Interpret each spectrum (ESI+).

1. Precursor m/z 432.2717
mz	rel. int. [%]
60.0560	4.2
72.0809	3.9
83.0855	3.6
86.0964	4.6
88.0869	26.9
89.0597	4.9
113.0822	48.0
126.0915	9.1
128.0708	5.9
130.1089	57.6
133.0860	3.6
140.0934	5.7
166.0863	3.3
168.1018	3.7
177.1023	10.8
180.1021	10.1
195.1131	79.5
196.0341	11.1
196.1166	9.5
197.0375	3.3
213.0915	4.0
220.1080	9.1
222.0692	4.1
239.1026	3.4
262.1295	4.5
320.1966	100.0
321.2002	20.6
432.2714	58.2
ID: Small ions: 140.0934 C5H10N5+, 128.0708 C6H10NO2+, 126.0915 C7H12NO+, 113.0822 C4H9N4+, 88.0869 C3H10N3+. tR 3.0 min.

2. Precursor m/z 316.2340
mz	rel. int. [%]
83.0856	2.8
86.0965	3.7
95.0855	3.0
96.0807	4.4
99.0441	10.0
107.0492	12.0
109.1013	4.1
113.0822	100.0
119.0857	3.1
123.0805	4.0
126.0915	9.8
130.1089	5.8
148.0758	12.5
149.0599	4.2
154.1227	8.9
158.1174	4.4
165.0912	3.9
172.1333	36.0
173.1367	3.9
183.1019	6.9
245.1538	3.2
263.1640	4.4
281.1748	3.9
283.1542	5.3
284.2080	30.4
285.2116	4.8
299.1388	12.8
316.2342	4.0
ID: Candidate ion formulas, none certain: C14H30N5O3+ 0.19. Mass differences fit CH4O to 284.2080. Small ions: 154.1227 C9H16NO+, 113.0822 C4H9N4+, 107.0492 C7H7O+, 99.0441 C5H7O2+. tR 3.0 min.

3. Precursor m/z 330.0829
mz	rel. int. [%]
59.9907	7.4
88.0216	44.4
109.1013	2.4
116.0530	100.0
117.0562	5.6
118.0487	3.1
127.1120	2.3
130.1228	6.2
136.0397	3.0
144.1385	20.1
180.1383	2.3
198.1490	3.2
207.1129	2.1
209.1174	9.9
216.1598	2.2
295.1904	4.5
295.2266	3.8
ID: Tentative composition C14H20NO4S2+. Estimated probability 0.62. tR 3.6 min.
Assigned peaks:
m/z 59.9907 CH2NS+
m/z 88.0216 C3H6NS+
m/z 116.0530 C5H10NS+
m/z 130.1228 C7H16NO+
m/z 209.1174 C12H17O3+

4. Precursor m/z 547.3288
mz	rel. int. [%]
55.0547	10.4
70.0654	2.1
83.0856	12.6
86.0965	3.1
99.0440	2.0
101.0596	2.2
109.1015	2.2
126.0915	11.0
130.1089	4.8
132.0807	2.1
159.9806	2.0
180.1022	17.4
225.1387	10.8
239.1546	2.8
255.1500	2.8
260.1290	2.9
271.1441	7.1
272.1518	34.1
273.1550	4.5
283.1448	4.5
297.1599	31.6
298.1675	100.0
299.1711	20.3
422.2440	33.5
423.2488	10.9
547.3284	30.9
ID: Small ions: 126.0915 C7H12NO+, 83.0856 C6H11+, 55.0547 C4H7+. tR 3.5 min.

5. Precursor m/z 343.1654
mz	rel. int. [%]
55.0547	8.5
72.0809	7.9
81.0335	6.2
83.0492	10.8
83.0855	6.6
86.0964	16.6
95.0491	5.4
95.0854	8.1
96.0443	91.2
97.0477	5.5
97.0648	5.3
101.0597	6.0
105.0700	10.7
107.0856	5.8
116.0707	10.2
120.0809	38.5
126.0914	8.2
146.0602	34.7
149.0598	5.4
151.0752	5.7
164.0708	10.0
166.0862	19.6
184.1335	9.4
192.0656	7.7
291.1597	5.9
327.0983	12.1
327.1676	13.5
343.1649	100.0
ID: C19H23N2O4+; most likely C19H22N2O4 as [M+H]+. No structure assigned. Class: Carboxylic acids and derivatives. Estimated probability 0.82. tR 3.1 min.
Assigned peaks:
m/z 55.0547 C4H7+
m/z 72.0809 C4H10N+
m/z 81.0335 C5H5O+
m/z 83.0492 C5H7O+
m/z 83.0855 C6H11+
m/z 86.0964 C5H12N+
m/z 95.0491 C6H7O+
m/z 95.0854 C7H11+
m/z 96.0443 C5H6NO+
m/z 97.0648 C6H9O+
m/z 101.0597 C5H9O2+
m/z 105.0700 C8H9+
m/z 107.0856 C8H11+
m/z 116.0707 C5H10NO2+
m/z 120.0809 C8H10N+
m/z 126.0914 C7H12NO+
m/z 146.0602 C9H8NO+
m/z 149.0598 C9H9O2+
m/z 151.0752 C9H11O2+
m/z 164.0708 C9H10NO2+
m/z 166.0862 C9H12NO2+
m/z 184.1335 C10H18NO2+
m/z 192.0656 C10H10NO3+
m/z 343.1649 C19H23N2O4+ (precursor)

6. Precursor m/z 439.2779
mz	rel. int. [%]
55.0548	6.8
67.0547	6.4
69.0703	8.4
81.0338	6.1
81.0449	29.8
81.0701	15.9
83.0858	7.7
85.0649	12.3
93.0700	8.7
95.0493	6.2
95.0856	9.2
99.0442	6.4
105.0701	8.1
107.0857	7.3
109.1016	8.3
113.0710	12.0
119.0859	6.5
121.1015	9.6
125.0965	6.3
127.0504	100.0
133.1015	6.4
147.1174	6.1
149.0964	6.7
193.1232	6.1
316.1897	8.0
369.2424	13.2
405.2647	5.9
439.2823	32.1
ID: Small ions: 149.0964 C10H13O+, 147.1174 C11H15+, 133.1015 C10H13+, 127.0504 C5H7N2O2+, 125.0965 C8H13O+, 121.1015 C9H13+, 119.0859 C9H11+, 113.0710 C5H9N2O+, 109.1016 C8H13+, 107.0857 C8H11+, 105.0701 C8H9+, 99.0442 C5H7O2+, 95.0856 C7H11+, 95.0493 C6H7O+, 93.0700 C7H9+, 85.0649 C5H9O+, 83.0858 C6H11+, 81.0701 C6H9+, 81.0449 C4H5N2+, 81.0338 C5H5O+, 69.0703 C5H9+, 67.0547 C5H7+, 55.0548 C4H7+. tR 3.5 min.

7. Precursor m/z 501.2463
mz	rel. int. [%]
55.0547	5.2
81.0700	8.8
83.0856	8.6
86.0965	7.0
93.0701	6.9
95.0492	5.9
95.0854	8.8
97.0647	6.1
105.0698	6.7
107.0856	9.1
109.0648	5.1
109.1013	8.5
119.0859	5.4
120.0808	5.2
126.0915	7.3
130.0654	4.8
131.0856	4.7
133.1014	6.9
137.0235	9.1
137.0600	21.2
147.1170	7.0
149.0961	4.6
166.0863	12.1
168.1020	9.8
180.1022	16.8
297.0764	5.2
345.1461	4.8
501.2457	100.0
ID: Small ions: 149.0961 C10H13O+, 147.1170 C11H15+, 133.1014 C10H13+, 131.0856 C10H11+, 130.0654 C9H8N+, 126.0915 C7H12NO+, 120.0808 C8H10N+, 119.0859 C9H11+, 109.1013 C8H13+, 109.0648 C7H9O+, 107.0856 C8H11+, 105.0698 C8H9+, 97.0647 C6H9O+, 95.0854 C7H11+, 95.0492 C6H7O+, 93.0701 C7H9+, 86.0965 C5H12N+, 83.0856 C6H11+, 81.0700 C6H9+, 55.0547 C4H7+. tR 3.6 min.

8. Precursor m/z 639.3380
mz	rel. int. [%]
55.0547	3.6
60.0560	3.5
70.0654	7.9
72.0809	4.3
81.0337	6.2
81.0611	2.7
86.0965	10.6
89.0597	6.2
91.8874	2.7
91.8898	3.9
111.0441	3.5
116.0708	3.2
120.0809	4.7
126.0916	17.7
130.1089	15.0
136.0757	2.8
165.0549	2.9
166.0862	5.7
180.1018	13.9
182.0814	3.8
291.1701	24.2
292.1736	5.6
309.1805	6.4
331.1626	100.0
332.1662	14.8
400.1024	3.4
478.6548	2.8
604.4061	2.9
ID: Small ions: 126.0916 C7H12NO+, 89.0597 C4H9O2+, 86.0965 C5H12N+, 81.0337 C5H5O+, 70.0654 C4H8N+. tR 3.1 min.

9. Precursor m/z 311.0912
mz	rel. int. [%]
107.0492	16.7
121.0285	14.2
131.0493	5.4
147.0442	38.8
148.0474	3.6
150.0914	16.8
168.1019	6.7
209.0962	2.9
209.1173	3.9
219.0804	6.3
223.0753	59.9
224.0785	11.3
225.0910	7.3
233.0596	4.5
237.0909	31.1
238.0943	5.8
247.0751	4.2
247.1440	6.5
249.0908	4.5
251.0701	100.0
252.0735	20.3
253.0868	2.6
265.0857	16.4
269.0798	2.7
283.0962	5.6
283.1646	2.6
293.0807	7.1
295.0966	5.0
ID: C18H15O5+; most likely C18H14O5 as [M+H]+. No structure assigned. Estimated probability 0.90. tR 3.1 min.
Assigned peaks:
m/z 107.0492 C7H7O+
m/z 121.0285 C7H5O2+
m/z 131.0493 C9H7O+
m/z 147.0442 C9H7O2+
m/z 219.0804 C16H11O+ loss of C2H4O4
m/z 223.0753 C15H11O2+ loss of C3H4O3
m/z 225.0910 C15H13O2+ loss of C3H2O3
m/z 233.0596 C16H9O2+ loss of C2H6O3
m/z 237.0909 C16H13O2+ loss of C2H2O3
m/z 247.0751 C17H11O2+ loss of CH2O2 + H2O
m/z 249.0908 C17H13O2+ loss of CH2O3
m/z 251.0701 C16H11O3+ loss of C2H4O2
m/z 265.0857 C17H13O3+ loss of CH2O2
m/z 283.0962 C17H15O4+ loss of CO
m/z 293.0807 C18H13O4+ loss of H2O

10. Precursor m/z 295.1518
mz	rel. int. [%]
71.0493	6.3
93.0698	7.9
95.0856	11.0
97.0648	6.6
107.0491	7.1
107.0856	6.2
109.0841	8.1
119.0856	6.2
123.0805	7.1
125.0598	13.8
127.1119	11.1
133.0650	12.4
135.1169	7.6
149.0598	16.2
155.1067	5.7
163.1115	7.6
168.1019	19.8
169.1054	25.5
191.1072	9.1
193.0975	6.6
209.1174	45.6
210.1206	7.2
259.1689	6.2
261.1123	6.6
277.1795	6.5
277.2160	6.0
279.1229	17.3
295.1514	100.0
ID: Tentative composition C14H24NaO5+. Another ion of the same compound would help confirm this. Estimated probability 0.86. tR 3.5 min.
Assigned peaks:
m/z 71.0493 C4H7O+
m/z 93.0698 C7H9+
m/z 95.0856 C7H11+
m/z 97.0648 C6H9O+
m/z 107.0491 C7H7O+
m/z 107.0856 C8H11+
m/z 119.0856 C9H11+
m/z 123.0805 C8H11O+
m/z 125.0598 C7H9O2+
m/z 127.1119 C8H15O+
m/z 133.0650 C9H9O+
m/z 135.1169 C10H15+
m/z 149.0598 C9H9O2+
m/z 155.1067 C9H15O2+
m/z 163.1115 C11H15O+
m/z 191.1072 C12H15O2+
m/z 209.1174 C12H17O3+ loss of C2H7NaO2
m/z 295.1514 C14H24NaO5+ (precursor)

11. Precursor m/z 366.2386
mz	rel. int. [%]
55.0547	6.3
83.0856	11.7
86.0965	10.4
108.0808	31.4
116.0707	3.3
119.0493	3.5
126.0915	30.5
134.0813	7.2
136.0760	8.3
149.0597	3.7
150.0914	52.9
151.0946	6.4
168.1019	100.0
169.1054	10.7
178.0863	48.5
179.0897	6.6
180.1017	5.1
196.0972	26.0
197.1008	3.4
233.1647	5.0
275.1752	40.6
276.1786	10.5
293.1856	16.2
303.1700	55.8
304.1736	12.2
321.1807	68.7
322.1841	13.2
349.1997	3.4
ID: Candidate ion formulas, none certain: C19H32N3O4+ 0.63. If right, neutral C19H31N3O4, [M+H]+. Under C19H32N3O4+: assigned ions: 321.1807 C17H25N2O4+, 303.1700 C17H23N2O3+, 293.1856 C16H25N2O3+, 275.1752 C16H23N2O2+, 233.1647 C14H21N2O+, 196.0972 C10H14NO3+, 180.1017 C10H14NO2+, 178.0863 C10H12NO2+, 168.1019 C9H14NO2+, 150.0914 C9H12NO+, 136.0760 C8H10NO+, 134.0813 C5H12NO3+, 126.0915 C7H12NO+, 108.0808 C7H10N+, 86.0965 C5H12N+, 83.0856 C6H11+, 55.0547 C4H7+. Mass differences fit C2H7N to 321.1807, C3H9NO2 to 275.1752. tR 3.3 min.

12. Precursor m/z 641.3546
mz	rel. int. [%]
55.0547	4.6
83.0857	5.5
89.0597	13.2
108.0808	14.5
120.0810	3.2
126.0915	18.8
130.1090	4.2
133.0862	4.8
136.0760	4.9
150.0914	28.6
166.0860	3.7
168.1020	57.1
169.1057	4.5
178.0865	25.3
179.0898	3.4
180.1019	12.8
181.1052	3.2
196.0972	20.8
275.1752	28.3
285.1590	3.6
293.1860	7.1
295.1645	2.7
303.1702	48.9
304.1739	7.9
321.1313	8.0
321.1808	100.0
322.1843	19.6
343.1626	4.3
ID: Tentative composition C34H49N4O8+. Another ion of the same compound would help confirm this. Estimated probability 0.80. tR 3.3 min.
Assigned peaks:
m/z 55.0547 C4H7+
m/z 83.0857 C6H11+
m/z 108.0808 C7H10N+
m/z 126.0915 C7H12NO+
m/z 136.0760 C8H10NO+
m/z 150.0914 C9H12NO+
m/z 168.1020 C9H14NO2+
m/z 178.0865 C10H12NO2+
m/z 180.1019 C10H14NO2+
m/z 196.0972 C10H14NO3+
m/z 275.1752 C16H23N2O2+
m/z 293.1860 C16H25N2O3+
m/z 303.1702 C17H23N2O3+
m/z 321.1808 C17H25N2O4+

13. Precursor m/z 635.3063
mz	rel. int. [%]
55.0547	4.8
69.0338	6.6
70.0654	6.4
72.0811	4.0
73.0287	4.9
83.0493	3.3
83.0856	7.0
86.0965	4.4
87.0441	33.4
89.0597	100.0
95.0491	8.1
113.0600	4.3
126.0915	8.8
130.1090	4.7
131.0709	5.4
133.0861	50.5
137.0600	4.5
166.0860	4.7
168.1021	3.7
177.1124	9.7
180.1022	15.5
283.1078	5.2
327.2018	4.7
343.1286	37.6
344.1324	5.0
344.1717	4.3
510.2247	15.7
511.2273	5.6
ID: Tentative composition C34H43N4O8+. Estimated probability 0.65. tR 3.3 min.
Assigned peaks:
m/z 55.0547 C4H7+
m/z 69.0338 C4H5O+
m/z 70.0654 C4H8N+
m/z 73.0287 C3H5O2+
m/z 83.0856 C6H11+
m/z 86.0965 C5H12N+
m/z 87.0441 C4H7O2+
m/z 95.0491 C6H7O+
m/z 113.0600 C6H9O2+
m/z 126.0915 C7H12NO+
m/z 131.0709 C6H11O3+
m/z 137.0600 C8H9O2+
m/z 166.0860 C9H12NO2+
m/z 180.1022 C10H14NO2+
m/z 283.1078 C16H15N2O3+
m/z 343.1286 C18H19N2O5+
m/z 344.1717 C16H26NO7+
m/z 510.2247 C27H32N3O7+

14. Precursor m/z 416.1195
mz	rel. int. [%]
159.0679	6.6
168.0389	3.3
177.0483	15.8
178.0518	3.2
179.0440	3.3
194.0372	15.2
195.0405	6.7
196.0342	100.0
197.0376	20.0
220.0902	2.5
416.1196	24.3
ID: Tentative composition C21H23ClN3O2S+. Another ion of the same compound would help confirm this. Estimated probability 0.67. tR 3.4 min.
Assigned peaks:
m/z 159.0679 C7H12ClN2+
m/z 177.0483 C9H9N2S+
m/z 194.0372 C10H9ClNO+
m/z 196.0342 C13H8S+•
m/z 416.1196 C21H23ClN3O2S+ (precursor)

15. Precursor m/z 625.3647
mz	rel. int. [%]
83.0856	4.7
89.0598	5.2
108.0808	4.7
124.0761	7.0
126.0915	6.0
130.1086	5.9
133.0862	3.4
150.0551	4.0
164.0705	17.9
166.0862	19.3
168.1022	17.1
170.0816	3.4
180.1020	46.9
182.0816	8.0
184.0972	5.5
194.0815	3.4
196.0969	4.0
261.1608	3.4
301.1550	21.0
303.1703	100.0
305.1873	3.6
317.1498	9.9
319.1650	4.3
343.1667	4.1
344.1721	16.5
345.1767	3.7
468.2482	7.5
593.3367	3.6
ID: Small ions: 126.0915 C7H12NO+, 124.0761 C7H10NO+, 89.0598 C4H9O2+. tR 3.5 min.

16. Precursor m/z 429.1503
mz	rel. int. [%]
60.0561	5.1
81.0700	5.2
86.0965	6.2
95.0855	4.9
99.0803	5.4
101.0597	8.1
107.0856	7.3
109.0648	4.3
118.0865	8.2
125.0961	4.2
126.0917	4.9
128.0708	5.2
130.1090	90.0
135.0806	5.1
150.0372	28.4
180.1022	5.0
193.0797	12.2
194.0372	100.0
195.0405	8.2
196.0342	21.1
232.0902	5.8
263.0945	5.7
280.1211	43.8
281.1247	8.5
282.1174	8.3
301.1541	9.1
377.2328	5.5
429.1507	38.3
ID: [M+H]+ of C22H25ClN4OS; a weak lead is CSc1ccccc1C(=N)N1CCN(CCc2cc3c(cc2Cl)NC(=O)C3)CC1 or something close to it. Class: Indoles and derivatives. Estimated probability 0.52. tR 3.4 min.
Assigned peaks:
m/z 81.0700 C6H9+
m/z 86.0965 C5H12N+
m/z 95.0855 C7H11+
m/z 99.0803 C6H11O+
m/z 107.0856 C8H11+
m/z 109.0648 C7H9O+
m/z 125.0961 C8H13O+
m/z 126.0917 C7H12NO+
m/z 135.0806 C9H11O+
m/z 150.0372 C8H8NS+
m/z 193.0797 C10H13N2S+
m/z 194.0372 C10H9ClNO+
m/z 196.0342 C13H8S+•
m/z 232.0902 C12H14N3S+
m/z 263.0945 C14H16ClN2O+
m/z 280.1211 C14H19ClN3O+
m/z 429.1507 C22H26ClN4OS+ (precursor)
Candidates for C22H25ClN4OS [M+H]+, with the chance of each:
CSc1ccccc1C(=N)N1CCN(CCc2cc3c(cc2Cl)NC(=O)C3)CC1 (0.41)
not listed (0.59)

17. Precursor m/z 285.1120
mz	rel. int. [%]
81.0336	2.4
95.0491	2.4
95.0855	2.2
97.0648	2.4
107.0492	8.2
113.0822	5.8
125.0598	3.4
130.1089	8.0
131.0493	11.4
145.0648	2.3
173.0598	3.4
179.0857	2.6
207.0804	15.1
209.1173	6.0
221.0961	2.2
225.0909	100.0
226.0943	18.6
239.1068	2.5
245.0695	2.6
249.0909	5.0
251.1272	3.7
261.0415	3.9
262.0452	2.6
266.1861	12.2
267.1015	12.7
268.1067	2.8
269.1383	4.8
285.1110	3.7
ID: C17H17O4+; most likely C17H16O4 as [M+H]+. No structure assigned. Estimated probability 0.89. tR 3.1 min.
Assigned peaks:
m/z 107.0492 C7H7O+
m/z 131.0493 C9H7O+
m/z 207.0804 C15H11O+ loss of C2H6O3
m/z 225.0909 C15H13O2+ loss of C2H4O2
m/z 249.0909 C17H13O2+ loss of 2 H2O
m/z 267.1015 C17H15O3+ loss of H2O
m/z 285.1110 C17H17O4+ (precursor)

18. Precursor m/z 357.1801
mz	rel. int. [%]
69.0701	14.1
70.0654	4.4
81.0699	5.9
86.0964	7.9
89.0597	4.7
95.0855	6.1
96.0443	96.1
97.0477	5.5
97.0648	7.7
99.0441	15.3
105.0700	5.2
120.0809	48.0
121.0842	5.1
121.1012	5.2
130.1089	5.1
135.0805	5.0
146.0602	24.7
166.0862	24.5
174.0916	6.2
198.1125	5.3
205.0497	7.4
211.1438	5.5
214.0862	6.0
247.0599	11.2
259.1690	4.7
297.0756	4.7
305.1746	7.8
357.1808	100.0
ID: C20H25N2O4+; most likely C20H24N2O4 as [M+H]+. No structure assigned. Class: Carboxylic acids and derivatives. Estimated probability 0.81. tR 3.3 min.
Assigned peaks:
m/z 69.0701 C5H9+
m/z 70.0654 C4H8N+
m/z 81.0699 C6H9+
m/z 86.0964 C5H12N+
m/z 95.0855 C7H11+
m/z 96.0443 C5H6NO+
m/z 97.0648 C6H9O+
m/z 99.0441 C5H7O2+
m/z 105.0700 C8H9+
m/z 120.0809 C8H10N+
m/z 121.1012 C9H13+
m/z 135.0805 C9H11O+
m/z 146.0602 C9H8NO+
m/z 166.0862 C9H12NO2+
m/z 174.0916 C11H12NO+
m/z 198.1125 C10H16NO3+
m/z 205.0497 C11H9O4+
m/z 211.1438 C11H19N2O2+
m/z 214.0862 C13H12NO2+
m/z 259.1690 C17H23O2+ loss of C3H2N2O2
m/z 357.1808 C20H25N2O4+ (precursor)

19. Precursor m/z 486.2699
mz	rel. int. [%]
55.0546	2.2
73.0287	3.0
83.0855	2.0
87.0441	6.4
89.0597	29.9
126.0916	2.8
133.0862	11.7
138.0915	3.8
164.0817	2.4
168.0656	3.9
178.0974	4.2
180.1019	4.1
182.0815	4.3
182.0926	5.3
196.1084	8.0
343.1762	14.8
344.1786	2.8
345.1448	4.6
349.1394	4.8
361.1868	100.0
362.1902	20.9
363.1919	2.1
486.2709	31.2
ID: Small ions: 133.0862 C6H13O3+, 89.0597 C4H9O2+, 87.0441 C4H7O2+. tR 3.2 min.

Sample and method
Species: Homo sapiens
MS platform: Q Exactive
Study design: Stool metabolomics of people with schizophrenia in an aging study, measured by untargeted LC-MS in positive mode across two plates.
Clinical group: schizophrenia
Material: stool
Method: positive mode, Q Exactive
Project: Schizophrenia and aging study
Tags: Metabolomics, Stool, LC/MS
